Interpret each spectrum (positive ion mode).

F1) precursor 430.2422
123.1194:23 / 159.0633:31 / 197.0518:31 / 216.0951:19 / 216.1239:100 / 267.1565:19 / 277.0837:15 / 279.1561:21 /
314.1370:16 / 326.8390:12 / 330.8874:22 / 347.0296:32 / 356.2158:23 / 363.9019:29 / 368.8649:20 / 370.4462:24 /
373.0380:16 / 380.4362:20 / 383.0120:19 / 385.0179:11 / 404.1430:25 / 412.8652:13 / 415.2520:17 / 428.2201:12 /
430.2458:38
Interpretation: Tentative composition C21H36NO8+. This scan alone may not settle the call. Much of the strong signal is not assigned to this ion. Eluted at 3.0 min.

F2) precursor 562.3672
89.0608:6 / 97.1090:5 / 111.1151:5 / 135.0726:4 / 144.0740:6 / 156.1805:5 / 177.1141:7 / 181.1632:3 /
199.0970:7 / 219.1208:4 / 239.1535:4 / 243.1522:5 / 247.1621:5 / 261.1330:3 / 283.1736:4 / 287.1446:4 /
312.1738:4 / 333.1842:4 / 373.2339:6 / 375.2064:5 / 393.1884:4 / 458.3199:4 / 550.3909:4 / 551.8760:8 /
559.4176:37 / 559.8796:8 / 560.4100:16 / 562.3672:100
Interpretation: Low-mass fragments fit 111.1151 C8H15+, 89.0608 C4H9O2+. No formula scored well. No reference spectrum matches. Eluted at 7.7 min.

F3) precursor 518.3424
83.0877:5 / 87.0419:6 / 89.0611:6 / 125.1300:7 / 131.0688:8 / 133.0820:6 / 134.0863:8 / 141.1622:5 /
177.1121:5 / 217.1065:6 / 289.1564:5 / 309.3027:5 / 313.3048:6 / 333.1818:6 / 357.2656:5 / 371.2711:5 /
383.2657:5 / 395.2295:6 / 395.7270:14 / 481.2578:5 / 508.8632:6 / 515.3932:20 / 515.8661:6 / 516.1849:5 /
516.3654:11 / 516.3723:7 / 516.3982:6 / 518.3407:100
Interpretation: Low-mass fragments fit 141.1622 C10H21+, 89.0611 C4H9O2+. No formula scored well. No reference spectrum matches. Eluted at 7.7 min.

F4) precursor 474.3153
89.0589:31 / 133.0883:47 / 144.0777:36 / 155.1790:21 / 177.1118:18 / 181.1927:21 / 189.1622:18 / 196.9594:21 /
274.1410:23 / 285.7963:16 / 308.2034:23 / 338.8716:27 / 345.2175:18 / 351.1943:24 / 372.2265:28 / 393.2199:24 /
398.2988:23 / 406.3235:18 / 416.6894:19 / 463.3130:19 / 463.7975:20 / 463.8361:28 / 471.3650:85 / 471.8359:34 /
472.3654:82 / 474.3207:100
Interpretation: Low-mass fragments fit 155.1790 C11H23+, 89.0589 C4H9O2+. No formula scored well. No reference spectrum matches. Eluted at 7.8 min.

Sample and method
Source: Homo sapiens
Instrument: maXis
Preparation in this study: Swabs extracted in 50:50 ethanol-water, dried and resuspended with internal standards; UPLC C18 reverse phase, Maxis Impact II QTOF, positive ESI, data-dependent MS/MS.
Run details: clinical group: healthy; time: Week 6; method: reverse phase C18, positive ESI, Maxis Impact II; material: skin swab, lower back
Data set: Lululemon clothes study
Keywords: clothes, beauty
MassIVE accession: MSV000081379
